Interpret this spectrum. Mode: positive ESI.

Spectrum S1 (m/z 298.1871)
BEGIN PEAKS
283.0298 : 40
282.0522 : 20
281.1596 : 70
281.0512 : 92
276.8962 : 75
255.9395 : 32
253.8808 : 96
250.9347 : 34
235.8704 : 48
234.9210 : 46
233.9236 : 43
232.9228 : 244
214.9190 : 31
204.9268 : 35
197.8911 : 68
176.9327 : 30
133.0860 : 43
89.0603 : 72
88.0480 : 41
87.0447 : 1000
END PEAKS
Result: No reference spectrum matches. Tentative formulas, best first: C12H28NO7+ 0.46. Low-mass fragments fit 89.0603 C4H9O2+, 87.0447 C4H7O2+. tR 238 s.

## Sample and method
MS platform: Q Exactive HF-X
Study design: Interlaboratory comparison of LC-MS analysis of marine dissolved organic matter and algal extracts. Runs are replicate injections of DOM samples and blanks from one lab in positive mode.
Run type: blank
Method: positive mode, MS2, Q Exactive HF-X
Dataset: DOM Interlab-LCMS 2021 - lab 18
MassIVE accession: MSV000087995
